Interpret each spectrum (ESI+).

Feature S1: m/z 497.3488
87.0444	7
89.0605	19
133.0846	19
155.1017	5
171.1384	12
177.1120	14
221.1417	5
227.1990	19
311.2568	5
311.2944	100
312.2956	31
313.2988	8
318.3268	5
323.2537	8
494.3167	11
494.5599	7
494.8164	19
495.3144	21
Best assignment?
Low-mass fragments fit 171.1384 C10H19O2+, 89.0605 C4H9O2+, 87.0444 C4H7O2+. Often a marker: 89.0605 (polyethylene glycol unit); isomers are possible. No confident formula. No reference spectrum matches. Elutes at 7.9 min.

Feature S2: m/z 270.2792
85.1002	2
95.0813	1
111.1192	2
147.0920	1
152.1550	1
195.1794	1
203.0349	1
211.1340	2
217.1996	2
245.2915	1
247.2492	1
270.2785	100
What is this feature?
Best ion formula, uncertain: C17H36NO+. Elutes at 7.6 min.

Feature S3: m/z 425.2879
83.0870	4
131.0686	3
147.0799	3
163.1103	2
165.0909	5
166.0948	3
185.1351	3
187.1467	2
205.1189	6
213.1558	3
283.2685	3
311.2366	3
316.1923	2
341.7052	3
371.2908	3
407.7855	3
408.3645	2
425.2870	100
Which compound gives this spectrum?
Best ion formula, uncertain: C22H42NaO6+. A better scan would help confirm this. Elutes at 7.5 min.

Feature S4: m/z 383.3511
81.0710	7
87.0459	7
89.0226	6	C3H5O3+
109.1003	100	C8H13+
110.1046	20
112.1194	6
126.1022	9
127.1136	6
128.1292	6
151.1481	11	C11H19+
165.1609	10
179.1769	10
205.1682	7
257.2010	6
261.2590	6
338.3420	34
381.2953	17
381.8045	8
Which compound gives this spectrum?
Composition C24H47O3+; not identified further. A better scan would help confirm this. Elutes at 7.8 min.

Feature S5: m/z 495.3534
89.0600	25
133.0865	19
177.1124	15
221.1380	5
311.2943	100	C20H39O2+ loss of C4H13N2O4P
312.2998	23
313.3041	4
What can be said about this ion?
Best ion formula, uncertain: C24H52N2O6P+. A better scan would help confirm this. Elutes at 7.9 min.

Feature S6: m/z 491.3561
133.0864	4
177.1064	7
283.2635	100	C18H35O2+
284.2668	23
309.2804	10	C20H37O2+ loss of C6H14O6
What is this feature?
Tentatively CCCCCCCCCCCCCCCC(=O)OCCOCCOCCOCCOCC(=O)O or a related isomer (C26H50O8, [M+H]+). A better scan would help confirm this. Elutes at 7.5 min.
Chance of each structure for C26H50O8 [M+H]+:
CCCCCCCCCCCCCCCC(=O)OCCOCCOCCOCCOCC(=O)O, p=0.67
not listed, p=0.33

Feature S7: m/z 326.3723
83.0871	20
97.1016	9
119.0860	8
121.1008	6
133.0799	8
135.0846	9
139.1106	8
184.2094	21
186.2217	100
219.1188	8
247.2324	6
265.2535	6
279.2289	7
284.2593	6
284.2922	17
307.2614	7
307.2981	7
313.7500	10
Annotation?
Low-mass fragments fit 121.1008 C9H13+, 119.0860 C9H11+, 97.1016 C7H13+. No confident formula. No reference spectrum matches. Elutes at 7.8 min.

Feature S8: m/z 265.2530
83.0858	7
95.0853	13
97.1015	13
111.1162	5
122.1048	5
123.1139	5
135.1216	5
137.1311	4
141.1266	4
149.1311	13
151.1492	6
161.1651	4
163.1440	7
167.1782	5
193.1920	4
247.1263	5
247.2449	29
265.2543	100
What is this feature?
Composition C18H33O+; not identified further. A better scan would help confirm this. Elutes at 7.7 min.

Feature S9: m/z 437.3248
85.1021	2	C6H13+
98.9841	35
116.9955	4
267.1672	2
377.7715	2
379.1666	1
386.4640	2
437.3237	100	C24H46NaO5+ precursor
Best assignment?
Best ion formula, uncertain: C24H46NaO5+. This ion alone may not settle the call. Elutes at 7.7 min.

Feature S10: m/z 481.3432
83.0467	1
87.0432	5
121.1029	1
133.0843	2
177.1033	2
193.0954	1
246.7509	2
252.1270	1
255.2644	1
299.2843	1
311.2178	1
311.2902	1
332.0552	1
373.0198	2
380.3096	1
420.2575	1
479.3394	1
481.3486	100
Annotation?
Low-mass fragments fit 87.0432 C4H7O2+. No confident formula. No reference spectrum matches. Elutes at 7.8 min.

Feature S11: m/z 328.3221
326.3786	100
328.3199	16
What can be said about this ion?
Best ion formula, uncertain: C20H42NO2+. Some main peaks are unassigned, so the spectrum may be mixed. Elutes at 7.4 min.

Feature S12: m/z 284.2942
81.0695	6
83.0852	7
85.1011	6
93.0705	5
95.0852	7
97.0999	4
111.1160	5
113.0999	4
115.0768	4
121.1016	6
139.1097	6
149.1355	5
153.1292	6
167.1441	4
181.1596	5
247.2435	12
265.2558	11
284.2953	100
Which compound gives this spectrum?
Best ion formula, uncertain: C18H38NO+. Elutes at 7.7 min.

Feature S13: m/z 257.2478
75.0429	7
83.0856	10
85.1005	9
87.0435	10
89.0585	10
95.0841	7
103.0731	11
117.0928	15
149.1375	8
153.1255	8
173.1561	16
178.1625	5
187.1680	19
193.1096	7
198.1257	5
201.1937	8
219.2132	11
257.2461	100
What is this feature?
Likely formula C16H32O2 ([M+H]+, ion C16H33O2+). Elutes at 7.6 min.

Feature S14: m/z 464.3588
87.0434	5	C4H7O2+
89.0564	5
135.1033	6
163.0893	6
171.1342	5
173.1321	5	C13H17+
190.9653	6
195.1171	6	C15H15+
209.1051	5
245.1501	5
255.2332	11	C16H31O2+
277.2186	4
283.2639	100	C18H35O2+ loss of C6H15NO5
284.2678	11
299.0698	6
359.2472	4
430.3222	5
445.3583	5
Identity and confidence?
Best ion formula, uncertain: C24H50NO7+. Elutes at 7.5 min.

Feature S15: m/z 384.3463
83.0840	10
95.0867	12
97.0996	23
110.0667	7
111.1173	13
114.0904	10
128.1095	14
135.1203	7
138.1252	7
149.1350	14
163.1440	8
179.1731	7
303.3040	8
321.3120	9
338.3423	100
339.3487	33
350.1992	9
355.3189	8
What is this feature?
Composition C23H46NO3+; not identified further. Elutes at 7.7 min.

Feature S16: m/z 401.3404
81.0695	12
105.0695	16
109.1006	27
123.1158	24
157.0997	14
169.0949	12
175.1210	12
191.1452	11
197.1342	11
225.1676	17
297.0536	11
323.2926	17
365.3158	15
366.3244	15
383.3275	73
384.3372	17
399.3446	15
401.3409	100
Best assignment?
Best ion formula, uncertain: C27H45O2+. Elutes at 7.7 min.

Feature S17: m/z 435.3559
98.9835	100
113.0601	8	C6H9O2+
116.9953	7
197.0173	13
229.0027	5
237.1501	7	C14H21O3+ loss of C10H27N2Na
267.1747	8
298.2827	7
341.3036	6	C21H41O3+ loss of C3H7N2Na
344.2459	7
386.3385	7
413.2169	5
415.3596	11
433.3069	14
What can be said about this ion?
Tentatively 2-amino-6-(octadecanoylamino)hexanoic acid, CCCCCCCCCCCCCCCCCC(=O)NCCCCC(N)C(=O)O or a related isomer (C24H48N2O3, [M+Na]+). A better scan would help confirm this. Elutes at 7.8 min.
Chance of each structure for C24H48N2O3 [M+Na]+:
2-amino-6-(octadecanoylamino)hexanoic acid, CCCCCCCCCCCCCCCCCC(=O)NCCCCC(N)C(=O)O, p=0.61
not listed, p=0.39

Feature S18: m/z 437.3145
83.0844	7
87.0432	5	C4H7O2+
89.0590	28
98.9845	24
102.0697	9
131.0733	6
133.0864	17
177.1092	6
179.1193	4
221.2425	6
235.2430	6	C17H31+
268.1689	4	C18H22NO+ loss of C10H19NO
283.1764	4
283.2631	100	C18H35O2+ loss of C10H6N2
284.2651	12
315.2580	6
377.2662	6
420.2795	5
Annotation?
Best ion formula, uncertain: C28H41N2O2+. A better scan would help confirm this. Elutes at 7.4 min.

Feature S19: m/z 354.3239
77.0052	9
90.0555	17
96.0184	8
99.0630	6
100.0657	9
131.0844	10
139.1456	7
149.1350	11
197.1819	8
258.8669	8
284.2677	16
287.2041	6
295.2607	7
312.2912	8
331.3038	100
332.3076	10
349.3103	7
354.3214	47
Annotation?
Low-mass fragments fit 96.0184 C3H2N3O+, 90.0555 C3H8NO2+. No confident formula. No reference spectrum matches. Elutes at 7.5 min.

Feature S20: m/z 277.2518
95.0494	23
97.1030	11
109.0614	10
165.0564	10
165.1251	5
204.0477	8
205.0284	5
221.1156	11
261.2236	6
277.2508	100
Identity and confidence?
Best ion formula, uncertain: C19H33O+. Elutes at 7.4 min.

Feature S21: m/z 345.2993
81.0717	7
83.0858	5	C6H11+
85.1020	5	C6H13+
115.0684	5
167.1472	5
169.2009	9
232.0869	4
239.2435	12
283.2622	100	C18H35O2+ loss of C2H6O2
284.2162	5
284.2652	32
285.2731	6
343.2103	7
Identity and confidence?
Tentatively 2-(2-hydroxyethoxy)ethyl hexadecanoate, CCCCCCCCCCCCCCCC(=O)OCCOCCO or a related isomer (C20H40O4, [M+H]+). Class: Fatty Acyls. A better scan would help confirm this. Elutes at 7.7 min.
Chance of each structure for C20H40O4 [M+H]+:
2-(2-hydroxyethoxy)ethyl hexadecanoate, CCCCCCCCCCCCCCCC(=O)OCCOCCO, p=0.62
not listed, p=0.38

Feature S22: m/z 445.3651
137.0913	10
165.0886	22
171.1343	9
193.1563	8
238.1682	8
239.1472	8
245.1526	7	C16H21O2+
269.2103	11	C16H29O3+ loss of C13H20
283.2633	100	C18H35O2+ loss of C11H14O
305.7145	9
314.9491	11
315.2379	8
365.1064	8
387.3223	11
400.3769	9
429.3658	7
443.3028	10
443.3358	13
Identity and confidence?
Best ion formula, uncertain: C29H49O3+. A better scan would help confirm this. Elutes at 7.5 min.

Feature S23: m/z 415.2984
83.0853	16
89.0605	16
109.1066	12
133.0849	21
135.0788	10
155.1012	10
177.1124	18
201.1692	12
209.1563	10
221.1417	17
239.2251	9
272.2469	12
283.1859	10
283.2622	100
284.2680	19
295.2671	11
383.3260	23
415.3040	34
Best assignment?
Low-mass fragments fit 89.0605 C4H9O2+, 83.0853 C6H11+. Often a marker: 89.0605 (polyethylene glycol unit); isomers are possible. No confident formula. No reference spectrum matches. Elutes at 7.4 min.

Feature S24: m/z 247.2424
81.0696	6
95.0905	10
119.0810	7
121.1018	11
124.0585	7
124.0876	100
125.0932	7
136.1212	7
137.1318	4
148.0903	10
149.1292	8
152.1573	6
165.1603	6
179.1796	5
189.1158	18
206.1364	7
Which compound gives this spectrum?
Best ion formula, uncertain: C18H31+. A better scan would help confirm this. Some main peaks are unassigned, so the spectrum may be mixed. Elutes at 7.7 min.

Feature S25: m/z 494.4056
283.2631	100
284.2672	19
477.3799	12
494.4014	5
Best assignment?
Composition C26H56NO7+; not identified further. Some main peaks are unassigned, so the spectrum may be mixed. Elutes at 7.6 min.

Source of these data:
Species: Homo sapiens
Instrument: maXis impact HD
Preparation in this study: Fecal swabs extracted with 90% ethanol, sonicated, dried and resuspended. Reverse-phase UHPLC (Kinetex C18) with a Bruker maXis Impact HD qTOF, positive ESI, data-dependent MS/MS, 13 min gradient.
Extract: 90% ethanol-water
Material: stool (fecal swab)
Method: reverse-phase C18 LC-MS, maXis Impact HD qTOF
Project: American Gut Phase 1 - Metabolomics
Repository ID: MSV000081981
